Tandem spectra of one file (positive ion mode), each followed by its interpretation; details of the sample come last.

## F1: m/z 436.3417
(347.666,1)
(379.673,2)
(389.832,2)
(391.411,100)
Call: Ion formula probably C26H46NO4+. Much of the strong signal is not assigned to this ion. RT 2070 s.

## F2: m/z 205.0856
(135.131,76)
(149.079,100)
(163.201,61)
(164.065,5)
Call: Ion formula probably C12H13O3+. Much of the strong signal is not assigned to this ion. RT 2071 s.

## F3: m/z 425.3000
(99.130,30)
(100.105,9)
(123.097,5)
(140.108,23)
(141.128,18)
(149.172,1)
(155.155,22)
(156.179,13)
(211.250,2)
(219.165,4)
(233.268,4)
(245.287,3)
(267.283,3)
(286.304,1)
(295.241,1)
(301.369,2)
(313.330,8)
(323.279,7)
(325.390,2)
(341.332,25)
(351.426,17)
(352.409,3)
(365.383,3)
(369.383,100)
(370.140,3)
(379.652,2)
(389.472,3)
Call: Fragments with one fitting formula: 155.155 C9H19N2+, 141.128 C9H17O+, 140.108 C8H14NO+. RT 2072 s.

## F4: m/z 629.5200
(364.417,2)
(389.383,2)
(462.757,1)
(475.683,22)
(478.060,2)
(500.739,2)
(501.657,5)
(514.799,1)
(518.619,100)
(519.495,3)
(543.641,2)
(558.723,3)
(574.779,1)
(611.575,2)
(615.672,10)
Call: Likely inorganic or metal-containing ion. This scan alone may not settle the call. Confidence 0.78. RT 2076 s.

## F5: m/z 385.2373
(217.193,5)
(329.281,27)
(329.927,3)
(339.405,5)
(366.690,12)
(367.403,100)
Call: Ion formula C24H33O4+; adduct and structure open. This scan alone may not settle the call. Much of the strong signal is not assigned to this ion. RT 2077 s.

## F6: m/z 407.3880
(95.086,45) = C7H11+
(97.026,13)
(97.101,22) = C7H13+
(99.080,8) = C6H11O+
(107.086,8) = C8H11+
(109.101,90) = C8H13+
(111.117,21) = C8H15+
(121.101,13) = C9H13+
(123.080,7) = C8H11O+
(123.117,100) = C9H15+
(125.132,8) = C9H17+
(127.112,4) = C8H15O+
(135.117,7) = C10H15+
(137.096,5) = C9H13O+
(137.132,30) = C10H17+
(139.111,7) = C9H15O+
(140.143,13)
(149.132,11) = C11H17+
(151.148,27) = C11H19+
(163.148,11) = C12H19+
(165.164,12) = C12H21+
(177.163,7) = C13H21+
(191.180,5) = C14H23+
(298.310,13)
(349.345,5) = C24H45O+ (C3H6O lost)
(351.245,6)
(389.318,4)
(389.389,4)
Call: Likely formula C27H50O2 ([M+H]+, ion C27H51O2+). Confidence 0.90. RT 2078 s.

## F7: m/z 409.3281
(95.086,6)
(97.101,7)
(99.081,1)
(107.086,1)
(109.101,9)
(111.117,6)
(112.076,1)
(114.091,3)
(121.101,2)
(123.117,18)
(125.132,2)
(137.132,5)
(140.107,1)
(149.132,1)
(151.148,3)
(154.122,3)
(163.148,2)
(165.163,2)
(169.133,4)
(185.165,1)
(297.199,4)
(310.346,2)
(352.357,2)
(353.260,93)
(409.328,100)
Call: Fragments with one fitting formula: 137.132 C10H17+, 123.117 C9H15+, 111.117 C8H15+, 109.101 C8H13+, 97.101 C7H13+, 95.086 C7H11+. RT 2081 s.

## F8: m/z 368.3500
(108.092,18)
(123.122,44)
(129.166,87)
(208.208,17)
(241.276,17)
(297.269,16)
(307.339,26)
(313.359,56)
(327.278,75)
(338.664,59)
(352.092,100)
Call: Ion formula probably C23H46NO2+. This scan alone may not settle the call. Much of the strong signal is not assigned to this ion. RT 2088 s.

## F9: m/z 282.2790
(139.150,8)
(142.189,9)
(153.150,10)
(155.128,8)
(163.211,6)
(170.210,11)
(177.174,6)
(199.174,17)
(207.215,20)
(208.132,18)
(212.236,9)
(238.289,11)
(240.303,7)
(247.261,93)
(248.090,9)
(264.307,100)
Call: Ion formula probably C18H36NO+. This scan alone may not settle the call. Much of the strong signal is not assigned to this ion. RT 2088 s.

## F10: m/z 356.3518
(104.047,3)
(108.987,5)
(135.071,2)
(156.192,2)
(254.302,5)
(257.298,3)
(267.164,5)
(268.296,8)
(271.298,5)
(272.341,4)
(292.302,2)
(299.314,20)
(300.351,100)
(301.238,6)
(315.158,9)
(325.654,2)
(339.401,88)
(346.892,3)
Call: Ion formula probably C22H46NO2+. Much of the strong signal is not assigned to this ion. RT 2089 s.

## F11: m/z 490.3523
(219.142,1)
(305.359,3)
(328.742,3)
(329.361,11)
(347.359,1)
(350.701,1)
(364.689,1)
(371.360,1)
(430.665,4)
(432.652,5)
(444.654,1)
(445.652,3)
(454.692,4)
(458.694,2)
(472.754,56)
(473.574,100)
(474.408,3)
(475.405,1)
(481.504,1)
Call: Ion formula probably C29H48NO5+. This scan alone may not settle the call. Much of the strong signal is not assigned to this ion. RT 2092 s.

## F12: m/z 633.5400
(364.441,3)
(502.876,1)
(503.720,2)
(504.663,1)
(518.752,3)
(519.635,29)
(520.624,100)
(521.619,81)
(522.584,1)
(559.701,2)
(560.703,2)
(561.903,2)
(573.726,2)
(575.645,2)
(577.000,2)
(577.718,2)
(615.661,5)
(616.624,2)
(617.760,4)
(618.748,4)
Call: Likely inorganic or metal-containing ion. This scan alone may not settle the call. Confidence 0.73. RT 2093 s.

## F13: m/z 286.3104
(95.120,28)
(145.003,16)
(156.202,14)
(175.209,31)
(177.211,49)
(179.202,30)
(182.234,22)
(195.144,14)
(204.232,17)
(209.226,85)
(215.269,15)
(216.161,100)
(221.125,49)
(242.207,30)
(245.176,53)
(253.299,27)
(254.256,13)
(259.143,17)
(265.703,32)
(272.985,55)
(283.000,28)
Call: Ion formula probably C18H40NO+. This scan alone may not settle the call. Much of the strong signal is not assigned to this ion. RT 2098 s.

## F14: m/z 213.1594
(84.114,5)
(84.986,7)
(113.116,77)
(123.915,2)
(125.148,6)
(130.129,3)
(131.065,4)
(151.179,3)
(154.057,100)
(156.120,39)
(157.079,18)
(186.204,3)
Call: Ion formula C11H21N2O2+; adduct and structure open. This scan alone may not settle the call. Much of the strong signal is not assigned to this ion. RT 2103 s.

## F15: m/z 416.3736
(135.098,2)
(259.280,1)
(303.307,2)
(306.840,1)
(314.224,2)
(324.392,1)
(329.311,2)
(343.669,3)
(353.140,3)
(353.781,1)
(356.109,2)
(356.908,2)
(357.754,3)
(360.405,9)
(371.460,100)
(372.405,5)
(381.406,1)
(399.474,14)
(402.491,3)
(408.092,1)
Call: Ion formula probably C24H50NO4+. This scan alone may not settle the call. Much of the strong signal is not assigned to this ion. RT 2104 s.

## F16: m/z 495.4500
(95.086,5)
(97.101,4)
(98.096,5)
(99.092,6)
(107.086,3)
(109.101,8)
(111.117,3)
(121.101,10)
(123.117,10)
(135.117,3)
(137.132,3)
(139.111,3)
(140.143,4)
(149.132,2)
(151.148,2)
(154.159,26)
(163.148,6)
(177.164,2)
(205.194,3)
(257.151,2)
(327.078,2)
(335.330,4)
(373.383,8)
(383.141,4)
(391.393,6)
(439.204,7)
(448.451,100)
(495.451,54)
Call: Fragments with one fitting formula: 163.148 C12H19+, 154.159 C10H20N+, 123.117 C9H15+, 121.101 C9H13+, 109.101 C8H13+, 99.092 C5H11N2+, 98.096 C6H12N+, 95.086 C7H11+. Ranked ion formulas (unconfirmed): C30H59N2O3+ (score 0.35, explains 92%). RT 2106 s.

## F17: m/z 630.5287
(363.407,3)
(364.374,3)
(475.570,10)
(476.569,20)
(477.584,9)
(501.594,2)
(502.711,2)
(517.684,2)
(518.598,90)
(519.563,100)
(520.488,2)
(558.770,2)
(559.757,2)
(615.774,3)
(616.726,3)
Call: Likely inorganic or metal-containing ion. This scan alone may not settle the call. Confidence 0.78. RT 2109 s.

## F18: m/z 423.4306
(95.085,3)
(97.101,2)
(98.096,9) = C6H12N+
(99.092,100) = C5H11N2+
(109.101,3)
(111.117,2)
(112.076,5) = C6H10NO+
(121.101,1)
(123.117,22) = C9H15+
(124.112,2)
(137.096,2)
(137.132,1)
(140.143,78) = C9H18N+
(155.154,13) = C9H19N2+
(169.133,3)
(183.149,5) = C10H19N2O+
(255.101,2)
(271.169,5)
(284.294,4)
(311.164,6)
(325.217,2)
(348.362,2)
(350.341,7) = C23H44NO+ (C4H11N lost)
(367.227,14)
(377.377,7) = C26H49O+ (CH6N2 lost)
(381.267,3)
(405.373,9)
(423.430,100) = C27H55N2O+ precursor
Call: [M+H]+ of C27H54N2O; a weak lead is N-(2,2,6,6-tetramethylpiperidin-4-yl)octadecanamide, CCCCCCCCCCCCCCCCCC(=O)NC1CC(C)(C)NC(C)(C)C1 or something close to it. Confidence 0.65. RT 2110 s.
Ranked candidates for C27H54N2O [M+H]+: N-(2,2,6,6-tetramethylpiperidin-4-yl)octadecanamide, CCCCCCCCCCCCCCCCCC(=O)NC1CC(C)(C)NC(C)(C)C1, p=0.65 | not listed, p=0.35

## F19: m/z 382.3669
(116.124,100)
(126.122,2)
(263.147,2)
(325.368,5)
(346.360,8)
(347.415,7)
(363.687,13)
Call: Ion formula probably C24H48NO2+. This scan alone may not settle the call. Much of the strong signal is not assigned to this ion. RT 2111 s.

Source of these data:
Organism or sample type: Homo sapiens
Mass spectrometer: LTQ Orbitrap Velos
This injection: treatment: mock infection; material: primary human airway epithelial cells; method: lipidomics LC-MS/MS positive mode, HSS T3 column, LTQ Orbitrap Velos; time: 36 h
Data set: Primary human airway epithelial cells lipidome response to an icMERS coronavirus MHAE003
